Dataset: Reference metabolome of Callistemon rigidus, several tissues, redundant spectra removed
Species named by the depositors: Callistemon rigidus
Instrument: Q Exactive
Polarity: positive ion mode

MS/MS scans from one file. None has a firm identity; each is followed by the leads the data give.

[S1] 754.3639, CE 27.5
61.0293:6 C2H5O2+|79.0549:2|93.0705:5 C7H9+|121.1015:6 C9H13+|
123.0443:4 C7H7O2+|124.0520:2|153.0182:27 C7H5O4+|167.0703:100 C9H11O3+|
167.1068:2|168.0737:3|209.0806:4|227.0914:22 C11H15O5+
Assignment: Ion formula probably C37H56NO15+. (p = 0.58)

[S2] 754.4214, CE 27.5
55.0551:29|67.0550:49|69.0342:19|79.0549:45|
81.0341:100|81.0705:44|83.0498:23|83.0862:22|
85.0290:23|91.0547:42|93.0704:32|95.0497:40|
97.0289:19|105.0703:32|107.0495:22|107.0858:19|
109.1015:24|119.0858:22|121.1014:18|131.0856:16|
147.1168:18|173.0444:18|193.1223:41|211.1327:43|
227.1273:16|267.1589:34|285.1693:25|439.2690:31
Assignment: Low-mass fragments fit 147.1168 C11H15+, 131.0856 C10H11+, 121.1014 C9H13+, 119.0858 C9H11+, 109.1015 C8H13+, 107.0858 C8H11+, 107.0495 C7H7O+, 105.0703 C8H9+, 97.0289 C5H5O2+, 95.0497 C6H7O+, 93.0704 C7H9+, 91.0547 C7H7+, 85.0290 C4H5O2+, 83.0862 C6H11+, 83.0498 C5H7O+, 81.0705 C6H9+, 81.0341 C5H5O+, 79.0549 C6H7+. No confident formula. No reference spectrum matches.

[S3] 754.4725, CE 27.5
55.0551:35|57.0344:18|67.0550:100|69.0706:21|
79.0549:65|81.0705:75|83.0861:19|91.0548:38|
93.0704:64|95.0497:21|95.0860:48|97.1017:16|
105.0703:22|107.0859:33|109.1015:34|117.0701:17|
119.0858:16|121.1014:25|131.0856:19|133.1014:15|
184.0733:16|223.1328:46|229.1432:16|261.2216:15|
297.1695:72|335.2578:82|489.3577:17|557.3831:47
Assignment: Low-mass fragments fit 133.1014 C10H13+, 131.0856 C10H11+, 121.1014 C9H13+, 119.0858 C9H11+, 117.0701 C9H9+, 109.1015 C8H13+, 107.0859 C8H11+, 105.0703 C8H9+, 97.1017 C7H13+, 95.0860 C7H11+, 95.0497 C6H7O+, 93.0704 C7H9+, 91.0548 C7H7+, 83.0861 C6H11+, 81.0705 C6H9+, 79.0549 C6H7+. No confident formula. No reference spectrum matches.

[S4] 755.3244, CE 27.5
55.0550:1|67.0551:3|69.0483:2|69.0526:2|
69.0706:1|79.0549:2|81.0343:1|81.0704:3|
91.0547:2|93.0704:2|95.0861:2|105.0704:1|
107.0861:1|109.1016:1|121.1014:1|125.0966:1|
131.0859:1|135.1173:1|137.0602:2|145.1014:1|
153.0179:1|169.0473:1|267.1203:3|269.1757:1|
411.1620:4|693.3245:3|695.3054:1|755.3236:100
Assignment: Mass differences fit C2H4O2 to 695.3054. Low-mass fragments fit 145.1014 C11H13+, 137.0602 C8H9O2+, 135.1173 C10H15+, 131.0859 C10H11+, 125.0966 C8H13O+, 121.1014 C9H13+, 109.1016 C8H13+, 107.0861 C8H11+, 105.0704 C8H9+, 95.0861 C7H11+, 93.0704 C7H9+, 91.0547 C7H7+, 81.0704 C6H9+, 79.0549 C6H7+. No confident formula. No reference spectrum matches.

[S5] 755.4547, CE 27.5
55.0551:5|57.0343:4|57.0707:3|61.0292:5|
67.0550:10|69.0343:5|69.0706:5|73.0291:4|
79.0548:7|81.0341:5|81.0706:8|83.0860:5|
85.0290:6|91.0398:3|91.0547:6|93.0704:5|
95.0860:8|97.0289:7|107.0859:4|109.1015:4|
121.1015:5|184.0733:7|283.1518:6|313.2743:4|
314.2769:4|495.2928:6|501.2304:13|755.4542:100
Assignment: Low-mass fragments fit 121.1015 C9H13+, 109.1015 C8H13+, 107.0859 C8H11+, 97.0289 C5H5O2+, 95.0860 C7H11+, 93.0704 C7H9+, 91.0547 C7H7+, 85.0290 C4H5O2+, 83.0860 C6H11+, 81.0706 C6H9+, 81.0341 C5H5O+, 79.0548 C6H7+, 73.0291 C3H5O2+. No confident formula. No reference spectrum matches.

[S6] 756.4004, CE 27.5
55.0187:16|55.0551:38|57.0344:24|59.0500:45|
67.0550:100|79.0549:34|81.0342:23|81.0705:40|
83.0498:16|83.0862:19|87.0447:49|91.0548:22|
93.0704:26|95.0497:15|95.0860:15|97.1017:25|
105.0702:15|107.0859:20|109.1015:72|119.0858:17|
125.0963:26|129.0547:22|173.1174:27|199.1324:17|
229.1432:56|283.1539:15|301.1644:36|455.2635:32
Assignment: Low-mass fragments fit 173.1174 C9H17O3+, 129.0547 C6H9O3+, 125.0963 C8H13O+, 119.0858 C9H11+, 109.1015 C8H13+, 107.0859 C8H11+, 105.0702 C8H9+, 97.1017 C7H13+, 95.0860 C7H11+, 95.0497 C6H7O+, 93.0704 C7H9+, 91.0548 C7H7+, 87.0447 C4H7O2+, 83.0862 C6H11+, 83.0498 C5H7O+, 81.0705 C6H9+, 79.0549 C6H7+. No confident formula. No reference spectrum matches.

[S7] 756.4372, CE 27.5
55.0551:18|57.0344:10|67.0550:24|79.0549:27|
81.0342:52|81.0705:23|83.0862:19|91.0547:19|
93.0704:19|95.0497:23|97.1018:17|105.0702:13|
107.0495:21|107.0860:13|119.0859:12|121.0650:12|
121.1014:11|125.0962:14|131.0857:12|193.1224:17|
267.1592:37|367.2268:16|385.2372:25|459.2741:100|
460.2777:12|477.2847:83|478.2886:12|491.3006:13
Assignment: Low-mass fragments fit 131.0857 C10H11+, 125.0962 C8H13O+, 121.1014 C9H13+, 121.0650 C8H9O+, 119.0859 C9H11+, 107.0860 C8H11+, 107.0495 C7H7O+, 105.0702 C8H9+, 97.1018 C7H13+, 95.0497 C6H7O+, 93.0704 C7H9+, 91.0547 C7H7+, 83.0862 C6H11+, 81.0705 C6H9+, 81.0342 C5H5O+. No confident formula. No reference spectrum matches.

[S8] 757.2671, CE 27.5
105.0338:5 C7H5O+|139.0387:1 C7H7O3+|153.0182:7 C7H5O4+|154.0215:2|
185.0810:1 C9H13O4+|189.0520:9 C9H10NaO3+|190.0233:1|197.0811:1|
202.0597:1|203.0674:1 C10H12NaO3+|216.0755:3 C11H13NaO3+•|217.0833:4 C11H14NaO3+|
219.0623:2 C10H12NaO4+|231.0290:1|233.0783:8 C11H14NaO4+|234.0860:16 C11H15NaO4+•|
235.0925:1|247.0939:5 C12H16NaO4+|259.0236:2 C13H7O6+|277.0340:6 C13H9O7+|
278.0373:3|335.0738:4 C14H16NaO8+|445.1836:4 C22H30NaO8+|515.1524:6 C24H28NaO11+|
529.1675:20 C25H30NaO11+|530.1718:2|545.1605:2|757.2665:100 C36H46NaO16+ (precursor)
Assignment: Ion formula probably C36H46NaO16+. (p = 0.82)

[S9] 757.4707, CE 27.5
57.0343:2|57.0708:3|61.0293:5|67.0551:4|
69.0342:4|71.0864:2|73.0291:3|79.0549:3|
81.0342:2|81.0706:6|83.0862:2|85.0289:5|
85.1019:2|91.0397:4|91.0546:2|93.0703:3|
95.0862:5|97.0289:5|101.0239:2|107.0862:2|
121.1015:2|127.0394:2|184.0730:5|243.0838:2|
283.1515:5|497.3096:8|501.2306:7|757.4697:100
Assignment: Low-mass fragments fit 127.0394 C6H7O3+, 121.1015 C9H13+, 107.0862 C8H11+, 101.0239 C4H5O3+, 97.0289 C5H5O2+, 95.0862 C7H11+, 93.0703 C7H9+, 91.0546 C7H7+, 91.0397 C3H7O3+, 85.1019 C6H13+, 85.0289 C4H5O2+, 83.0862 C6H11+, 79.0549 C6H7+. No confident formula. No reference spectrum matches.

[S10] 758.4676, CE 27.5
55.0551:43 C4H7+|67.0550:91 C5H7+|69.0706:31 C5H9+|79.0549:88 C6H7+|
81.0342:51 C5H5O+|81.0706:100 C6H9+|83.0862:34 C6H11+|86.0970:67|
91.0547:91 C7H7+|93.0704:92 C7H9+|95.0860:48 C7H11+|105.0702:88 C8H9+|
107.0859:62 C8H11+|117.0699:27 C9H9+|119.0857:55 C9H11+|121.1015:29 C9H13+|
131.0856:42 C10H11+|133.1012:49 C10H13+|147.1166:43 C11H15+|157.1012:27 C12H13+|
193.1223:38 C12H17O2+|211.1324:41 C12H19O3+|227.1276:34 C12H19O4+|259.2055:45 C18H27O+|
269.1745:44 C15H25O4+|285.1700:49 C15H25O5+|333.2426:37 C21H33O3+|543.3675:94
Assignment: Ion formula probably C39H68NO13+. (p = 0.81)

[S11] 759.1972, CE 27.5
69.0343:2|73.0291:4|85.0290:4 C4H5O2+|97.0290:2|
137.0234:3|153.0181:2|229.0498:3|257.0441:2|
303.0497:100 C15H11O7+|304.0532:6|465.1027:14 C21H21O12+
Assignment: Tentatively O=c1c(OC2OC(CO)C(O)C(O)C2OC2OCC(O)C(O)C2O)c(-c2ccc(O)c(O)c2)oc2cc(OC3OC(CO)C(O)C(O)C3O)cc(O)c12 or a related isomer (C32H38O21, [M+H]+). Likely class: Flavonoids. (p = 0.53).
Chance of each structure for C32H38O21 [M+H]+: O=c1c(OC2OC(CO)C(O)C(O)C2OC2OCC(O)C(OC3OC(CO)C(O)C(O)C3O)C2O)c(-c2ccc(O)c(O)c2)oc2cc(O)cc(O)c12 (7%); O=c1c(OC2OC(CO)C(O)C(O)C2OC2OCC(O)C(O)C2O)c(-c2ccc(O)c(O)c2)oc2cc(OC3OC(CO)C(O)C(O)C3O)cc(O)c12 (4%); other (89%)

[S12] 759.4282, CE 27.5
55.0552:4 C4H7+|57.0345:2 C3H5O+|61.0293:5 C2H5O2+|67.0551:9 C5H7+|
69.0343:3 C4H5O+|69.0707:3 C5H9+|73.0292:4 C3H5O2+|79.0550:7 C6H7+|
81.0341:2 C5H5O+|81.0706:9 C6H9+|85.0291:5 C4H5O2+|91.0395:3 C3H7O3+|
91.0549:4 C7H7+|93.0705:5 C7H9+|95.0498:2 C6H7O+|95.0861:5 C7H11+|
97.0290:5 C5H5O2+|101.0239:2 C4H5O3+|105.0703:3 C8H9+|107.0859:3 C8H11+|
109.1016:3 C8H13+|121.1015:2 C9H13+|131.0857:2 C10H11+|335.2579:2 C21H35O3+|
481.2053:4 C22H34NaO10+|519.2933:10 C27H44NaO8+|669.4199:2|759.4288:100 C40H64NaO12+ (precursor)
Assignment: Likely formula C40H64O12 ([M+Na]+, ion C40H64NaO12+). (p = 0.72)

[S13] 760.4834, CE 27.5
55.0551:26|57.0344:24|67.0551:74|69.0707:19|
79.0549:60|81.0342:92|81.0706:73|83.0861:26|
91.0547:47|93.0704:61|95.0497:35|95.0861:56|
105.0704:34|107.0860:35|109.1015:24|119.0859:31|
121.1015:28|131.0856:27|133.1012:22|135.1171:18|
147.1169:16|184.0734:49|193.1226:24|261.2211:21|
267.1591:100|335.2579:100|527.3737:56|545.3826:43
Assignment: Low-mass fragments fit 147.1169 C11H15+, 135.1171 C10H15+, 133.1012 C10H13+, 131.0856 C10H11+, 121.1015 C9H13+, 119.0859 C9H11+, 109.1015 C8H13+, 107.0860 C8H11+, 105.0704 C8H9+, 95.0861 C7H11+, 95.0497 C6H7O+, 93.0704 C7H9+, 91.0547 C7H7+, 83.0861 C6H11+, 81.0706 C6H9+, 81.0342 C5H5O+, 79.0549 C6H7+. No confident formula. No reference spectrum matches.

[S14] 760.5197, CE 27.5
55.0550:15 C4H7+|57.0342:6 C3H5O+|67.0550:63 C5H7+|69.0708:14 C5H9+|
71.0499:16 C4H7O+|79.0549:16 C6H7+|81.0705:100 C6H9+|83.0862:10 C6H11+|
85.0655:8 C5H9O+|91.0546:19 C7H7+|93.0705:18 C7H9+|95.0860:33 C7H11+|
97.1017:7 C7H13+|105.0704:11 C8H9+|107.0859:16 C8H11+|109.1016:15 C8H13+|
121.1013:7 C9H13+|123.1166:13 C9H15+|133.1013:12 C10H13+|184.0734:10|
269.1746:6 C15H25O4+|301.1998:14|337.2729:22 C21H37O3+|505.3885:67 C31H53O5+|
506.3900:8|531.4020:7|563.4294:72 C34H59O6+|564.4339:8
Assignment: Likely formula C40H70O12 ([M+NH4]+, ion C40H74NO12+). (p = 0.78)

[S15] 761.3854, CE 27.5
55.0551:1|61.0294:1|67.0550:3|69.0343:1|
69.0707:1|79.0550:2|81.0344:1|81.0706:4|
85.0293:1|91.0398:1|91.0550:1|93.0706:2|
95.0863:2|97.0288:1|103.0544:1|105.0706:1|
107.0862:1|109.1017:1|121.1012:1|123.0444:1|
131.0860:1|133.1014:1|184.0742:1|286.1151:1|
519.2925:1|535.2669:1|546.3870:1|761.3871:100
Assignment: Low-mass fragments fit 133.1014 C10H13+, 131.0860 C10H11+, 123.0444 C7H7O2+, 121.1012 C9H13+, 109.1017 C8H13+, 107.0862 C8H11+, 103.0544 C8H7+, 97.0288 C5H5O2+, 95.0863 C7H11+, 93.0706 C7H9+, 81.0706 C6H9+. No confident formula. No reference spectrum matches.
